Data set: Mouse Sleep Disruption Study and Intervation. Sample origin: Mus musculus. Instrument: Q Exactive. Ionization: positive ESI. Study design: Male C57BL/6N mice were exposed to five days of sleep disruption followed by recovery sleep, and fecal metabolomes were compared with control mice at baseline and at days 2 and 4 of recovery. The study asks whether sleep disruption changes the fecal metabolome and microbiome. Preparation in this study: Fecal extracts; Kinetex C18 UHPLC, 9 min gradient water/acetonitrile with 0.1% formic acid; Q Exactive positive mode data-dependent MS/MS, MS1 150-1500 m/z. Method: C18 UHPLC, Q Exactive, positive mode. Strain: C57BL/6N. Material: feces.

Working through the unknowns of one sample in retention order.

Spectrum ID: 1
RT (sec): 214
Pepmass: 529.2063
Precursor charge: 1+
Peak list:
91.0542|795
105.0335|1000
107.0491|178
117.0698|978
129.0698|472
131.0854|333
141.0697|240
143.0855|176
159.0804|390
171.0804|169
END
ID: Assigned ions: 117.0698 C9H9+, 105.0335 C7H5O+, 91.0542 C7H7+. Tentative composition C28H33O10+. Estimated probability 0.54.

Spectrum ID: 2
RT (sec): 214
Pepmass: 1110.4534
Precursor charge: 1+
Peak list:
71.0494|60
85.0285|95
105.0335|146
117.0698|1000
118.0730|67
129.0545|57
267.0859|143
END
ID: [2M+NH4]+ of C28H34O11; a weak lead is CC1OC(OCC2OC(OCC=Cc3ccccc3)C(O)C(O)C2OC(=O)c2ccccc2)C(O)C(O)C1O or something close to it. Class: Fatty Acyls. This ion alone may not settle the call. Estimated probability 0.52.

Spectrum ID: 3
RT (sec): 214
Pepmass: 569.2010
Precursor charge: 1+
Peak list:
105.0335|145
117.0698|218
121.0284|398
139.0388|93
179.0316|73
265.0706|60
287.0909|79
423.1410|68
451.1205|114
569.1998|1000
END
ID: [M+Na]+ of C28H34O11; a weak lead is CC1OC(OCC2OC(OCC=Cc3ccccc3)C(O)C(O)C2OC(=O)c2ccccc2)C(O)C(O)C1O or something close to it. Class: Fatty Acyls. This ion alone may not settle the call. Estimated probability 0.51.

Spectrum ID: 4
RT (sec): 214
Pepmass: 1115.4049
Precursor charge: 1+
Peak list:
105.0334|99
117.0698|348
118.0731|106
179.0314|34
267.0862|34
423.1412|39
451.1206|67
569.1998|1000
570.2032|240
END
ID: The ion is C56H68NaO22+. This ion alone may not settle the call. Some main peaks are unassigned, so the spectrum may be mixed.

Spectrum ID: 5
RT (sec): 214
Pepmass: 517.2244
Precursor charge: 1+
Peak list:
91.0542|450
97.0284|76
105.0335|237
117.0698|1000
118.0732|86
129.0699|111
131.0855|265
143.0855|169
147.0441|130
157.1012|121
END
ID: Fragment formulas: 131.0855 C10H11+, 117.0698 C9H9+, 105.0335 C7H5O+, 91.0542 C7H7+. Tentative composition C31H34ClN2O3+. Estimated probability 0.57.

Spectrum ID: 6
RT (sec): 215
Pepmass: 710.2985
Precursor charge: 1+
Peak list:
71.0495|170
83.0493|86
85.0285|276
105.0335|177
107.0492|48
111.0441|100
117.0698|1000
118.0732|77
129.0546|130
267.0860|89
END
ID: Small ions: 117.0698 C9H9+, 85.0285 C4H5O2+, 71.0495 C4H7O+. No formula scored well. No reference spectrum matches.

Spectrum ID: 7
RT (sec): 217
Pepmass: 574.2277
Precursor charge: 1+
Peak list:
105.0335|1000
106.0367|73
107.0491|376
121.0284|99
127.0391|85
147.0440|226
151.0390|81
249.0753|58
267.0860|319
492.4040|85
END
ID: Likely formula C29H32O11 ([M+NH4]+, ion C29H36NO11+). Estimated probability 0.84.

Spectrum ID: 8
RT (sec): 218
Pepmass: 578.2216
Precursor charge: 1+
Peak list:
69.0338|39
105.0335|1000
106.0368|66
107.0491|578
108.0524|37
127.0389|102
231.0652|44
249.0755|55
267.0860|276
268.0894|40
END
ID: Main product ions: 267.0860 C13H15O6+, 107.0491 C7H7O+, 105.0335 C7H5O+. Tentative composition C28H36NO12+. Estimated probability 0.66.

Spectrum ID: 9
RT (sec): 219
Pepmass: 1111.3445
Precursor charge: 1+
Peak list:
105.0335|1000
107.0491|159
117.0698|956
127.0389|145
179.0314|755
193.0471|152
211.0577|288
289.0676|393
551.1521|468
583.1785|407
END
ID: Small ions: 117.0698 C9H9+. No formula scored well. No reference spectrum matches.

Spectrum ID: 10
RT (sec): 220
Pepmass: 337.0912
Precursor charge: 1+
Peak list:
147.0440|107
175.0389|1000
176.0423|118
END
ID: Losses from the precursor: C6H10O5 to 175.0389. Fragment formulas: 175.0389 C10H7O3+, 147.0440 C9H7O2+. Tentative composition C16H17O8+. Estimated probability 0.51.

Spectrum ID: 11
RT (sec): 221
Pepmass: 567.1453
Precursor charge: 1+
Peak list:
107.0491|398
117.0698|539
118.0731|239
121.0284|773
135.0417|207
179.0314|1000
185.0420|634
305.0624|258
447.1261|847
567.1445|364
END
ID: Likely formula C27H28O12 ([M+Na]+, ion C27H28NaO12+). This ion alone may not settle the call. Estimated probability 0.86.

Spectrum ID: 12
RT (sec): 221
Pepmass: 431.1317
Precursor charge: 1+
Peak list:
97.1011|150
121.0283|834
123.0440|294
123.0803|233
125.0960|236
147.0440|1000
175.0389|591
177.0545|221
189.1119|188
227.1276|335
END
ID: Assigned ions: 175.0389 C10H7O3+, 147.0440 C9H7O2+, 121.0283 C7H5O2+. Tentative composition C22H23O9+. Estimated probability 0.66.

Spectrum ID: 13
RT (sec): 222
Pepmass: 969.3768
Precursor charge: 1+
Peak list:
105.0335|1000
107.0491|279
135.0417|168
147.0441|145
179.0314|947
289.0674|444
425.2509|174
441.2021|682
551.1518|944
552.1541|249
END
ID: No formula scored well. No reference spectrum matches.

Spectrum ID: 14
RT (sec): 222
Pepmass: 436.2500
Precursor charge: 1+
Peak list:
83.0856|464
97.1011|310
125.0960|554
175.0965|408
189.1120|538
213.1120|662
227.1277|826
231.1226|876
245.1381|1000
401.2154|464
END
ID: Small ions: 97.1011 C7H13+, 83.0856 C6H11+. No formula scored well. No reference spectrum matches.

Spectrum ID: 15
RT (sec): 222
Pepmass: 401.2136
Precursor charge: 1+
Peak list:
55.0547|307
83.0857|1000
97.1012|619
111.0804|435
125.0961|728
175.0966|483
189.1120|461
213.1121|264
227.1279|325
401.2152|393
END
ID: Assigned ions: 175.0966 C8H15O4+, 125.0961 C8H13O+, 97.1012 C7H13+, 83.0857 C6H11+. Tentative composition C20H33O8+. Estimated probability 0.70.

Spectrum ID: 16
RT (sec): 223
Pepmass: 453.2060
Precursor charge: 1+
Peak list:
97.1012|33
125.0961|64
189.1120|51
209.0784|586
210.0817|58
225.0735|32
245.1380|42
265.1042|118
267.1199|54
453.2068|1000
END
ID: Likely formula C21H34O9 ([M+Na]+, ion C21H34NaO9+). Estimated probability 0.88.

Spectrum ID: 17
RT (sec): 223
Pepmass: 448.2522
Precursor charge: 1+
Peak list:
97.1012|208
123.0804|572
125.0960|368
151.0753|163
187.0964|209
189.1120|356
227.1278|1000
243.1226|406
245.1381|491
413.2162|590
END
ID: Losses from the precursor: H2O + NH3 to 413.2162. Main product ions: 413.2162 C21H33O8+, 245.1381 C12H21O5+, 243.1226 C12H19O5+, 227.1278 C12H19O4+, 125.0960 C8H13O+, 123.0804 C8H11O+. Tentative composition C21H38NO9+.

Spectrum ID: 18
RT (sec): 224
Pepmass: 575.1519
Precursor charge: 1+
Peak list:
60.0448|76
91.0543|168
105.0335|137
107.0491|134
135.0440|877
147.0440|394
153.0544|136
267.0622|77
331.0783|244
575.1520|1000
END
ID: Fragment formulas: 331.0783 C15H16NaO7+, 153.0544 C8H9O3+, 147.0440 C9H7O2+, 135.0440 C8H7O2+, 105.0335 C7H5O+, 91.0543 C7H7+. Tentative composition C29H28NaO11+. Estimated probability 0.56.

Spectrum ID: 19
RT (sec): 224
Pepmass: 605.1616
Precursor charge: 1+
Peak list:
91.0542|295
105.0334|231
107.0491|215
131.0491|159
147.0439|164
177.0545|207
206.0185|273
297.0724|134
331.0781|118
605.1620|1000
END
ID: Small ions: 91.0542 C7H7+. Tentative formulas, best first: C25H34O15P+ 0.20. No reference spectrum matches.

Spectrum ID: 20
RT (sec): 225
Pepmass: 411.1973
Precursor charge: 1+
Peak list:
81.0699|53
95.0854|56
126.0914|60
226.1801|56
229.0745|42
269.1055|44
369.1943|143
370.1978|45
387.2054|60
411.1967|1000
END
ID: Small ions: 126.0914 C7H12NO+, 95.0854 C7H11+, 81.0699 C6H9+. No formula scored well. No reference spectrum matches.

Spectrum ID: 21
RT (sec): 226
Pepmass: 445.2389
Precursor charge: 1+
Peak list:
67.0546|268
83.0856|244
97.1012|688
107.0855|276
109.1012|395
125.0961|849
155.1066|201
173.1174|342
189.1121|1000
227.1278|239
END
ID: Small ions: 173.1174 C9H17O3+, 109.1012 C8H13+, 97.1012 C7H13+. Tentative formulas, best first: C29H33O4+ 0.18. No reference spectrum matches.

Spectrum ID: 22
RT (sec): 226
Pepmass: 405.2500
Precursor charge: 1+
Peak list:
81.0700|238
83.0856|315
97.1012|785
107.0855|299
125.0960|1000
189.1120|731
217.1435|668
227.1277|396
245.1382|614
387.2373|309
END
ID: Assigned ions: 245.1382 C12H21O5+, 227.1277 C12H19O4+, 217.1435 C11H21O4+, 189.1120 C9H17O4+, 125.0960 C8H13O+, 97.1012 C7H13+. Tentative composition C20H37O8+.

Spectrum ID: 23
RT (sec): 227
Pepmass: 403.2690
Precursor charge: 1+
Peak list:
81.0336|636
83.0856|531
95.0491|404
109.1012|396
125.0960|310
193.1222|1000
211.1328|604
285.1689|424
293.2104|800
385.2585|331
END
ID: Losses from the precursor: H2O to 385.2585. Fragments: 293.2104 C18H29O3+, 285.1689 C15H25O5+, 211.1328 C12H19O3+, 193.1222 C12H17O2+, 83.0856 C6H11+, 81.0336 C5H5O+. Tentatively the lipid MG 18:2;O3 (C21H38O7, [M+H]+). Estimated probability 0.85.

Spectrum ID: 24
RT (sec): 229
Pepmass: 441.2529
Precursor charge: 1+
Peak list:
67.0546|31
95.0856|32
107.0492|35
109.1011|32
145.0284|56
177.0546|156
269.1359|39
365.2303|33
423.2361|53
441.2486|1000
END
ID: Small ions: 109.1011 C8H13+, 107.0492 C7H7O+, 95.0856 C7H11+. No formula scored well. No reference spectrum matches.

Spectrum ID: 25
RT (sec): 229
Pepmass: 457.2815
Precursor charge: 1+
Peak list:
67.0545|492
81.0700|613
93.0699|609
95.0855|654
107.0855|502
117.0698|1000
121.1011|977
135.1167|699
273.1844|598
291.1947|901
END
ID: Small ions: 135.1167 C10H15+, 121.1011 C9H13+, 117.0698 C9H9+. Tentative formulas, best first: C24H41O8+ 0.10. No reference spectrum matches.

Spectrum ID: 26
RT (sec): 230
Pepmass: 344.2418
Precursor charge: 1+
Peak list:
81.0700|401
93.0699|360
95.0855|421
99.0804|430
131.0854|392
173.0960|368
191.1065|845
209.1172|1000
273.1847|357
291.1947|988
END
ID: Fragment formulas: 291.1947 C18H27O3+, 173.0960 C12H13O+, 131.0854 C10H11+, 99.0804 C6H11O+, 95.0855 C7H11+, 81.0700 C6H9+. Likely formula C18H30O5 ([M+NH4]+, ion C18H34NO5+). Estimated probability 0.76.

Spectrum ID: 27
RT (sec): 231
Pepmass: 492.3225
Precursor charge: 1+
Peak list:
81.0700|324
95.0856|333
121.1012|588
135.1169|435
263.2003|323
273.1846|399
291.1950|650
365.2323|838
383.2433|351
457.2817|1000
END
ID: Small ions: 135.1169 C10H15+, 121.1012 C9H13+, 95.0856 C7H11+. No formula scored well. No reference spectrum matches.

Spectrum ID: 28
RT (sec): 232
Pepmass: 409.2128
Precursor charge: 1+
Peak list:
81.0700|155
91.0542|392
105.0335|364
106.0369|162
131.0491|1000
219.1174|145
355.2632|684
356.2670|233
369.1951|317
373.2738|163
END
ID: Small ions: 91.0542 C7H7+, 81.0700 C6H9+. No formula scored well. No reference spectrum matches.

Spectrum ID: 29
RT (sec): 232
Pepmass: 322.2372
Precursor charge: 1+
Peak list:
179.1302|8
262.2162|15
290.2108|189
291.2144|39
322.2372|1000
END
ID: Losses from the precursor: CH4O to 290.2108. Fragment formulas: 290.2108 C18H28NO2+, 262.2162 C17H28NO+. [M+H]+ of C19H31NO3; a weak lead is methyl 12-(5-hydroxy-6-methyl-2-pyridinyl)dodecanoate, COC(=O)CCCCCCCCCCCc1ccc(O)c(C)n1 or something close to it. Estimated probability 0.50.
Structure candidates for C19H31NO3 [M+H]+, most likely first: methyl 12-(5-hydroxy-6-methyl-2-pyridinyl)dodecanoate, COC(=O)CCCCCCCCCCCc1ccc(O)c(C)n1, p=0.27; something else, p=0.73

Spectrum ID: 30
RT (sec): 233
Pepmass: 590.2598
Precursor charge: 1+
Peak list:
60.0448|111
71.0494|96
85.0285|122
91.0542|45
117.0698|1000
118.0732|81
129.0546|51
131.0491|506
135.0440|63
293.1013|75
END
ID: Small ions: 117.0698 C9H9+, 85.0285 C4H5O2+, 60.0448 C2H6NO+. No formula scored well. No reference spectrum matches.

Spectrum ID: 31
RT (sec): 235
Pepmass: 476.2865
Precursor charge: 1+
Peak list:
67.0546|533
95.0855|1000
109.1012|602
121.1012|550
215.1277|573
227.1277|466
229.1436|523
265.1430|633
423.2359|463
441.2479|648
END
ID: Losses from the precursor: H2O + NH3 to 441.2479. Small ions: 121.1012 C9H13+, 109.1012 C8H13+, 95.0855 C7H11+. Tentative formulas, best first: C23H42NO9+ 0.37. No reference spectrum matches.

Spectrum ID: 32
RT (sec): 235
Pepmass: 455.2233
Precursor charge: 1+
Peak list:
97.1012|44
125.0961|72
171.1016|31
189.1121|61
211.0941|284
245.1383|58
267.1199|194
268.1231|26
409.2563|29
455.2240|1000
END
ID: Peaks explained: 267.1199 C12H20NaO5+, 211.0941 C9H16NaO4+, 189.1121 C9H17O4+, 125.0961 C8H13O+. Tentative composition C21H36NaO9+.

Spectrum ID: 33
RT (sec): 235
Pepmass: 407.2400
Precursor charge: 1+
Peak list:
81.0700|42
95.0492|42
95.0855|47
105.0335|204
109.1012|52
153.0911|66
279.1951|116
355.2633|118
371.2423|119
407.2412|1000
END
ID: Peaks explained: 279.1951 C17H27O3+, 105.0335 C7H5O+. Tentative composition C21H36NaO6+. Estimated probability 0.57.

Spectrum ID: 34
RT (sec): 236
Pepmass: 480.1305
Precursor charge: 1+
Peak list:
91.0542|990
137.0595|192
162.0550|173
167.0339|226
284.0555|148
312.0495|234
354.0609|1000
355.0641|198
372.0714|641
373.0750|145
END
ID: Small ions: 91.0542 C7H7+. No formula scored well. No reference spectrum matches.
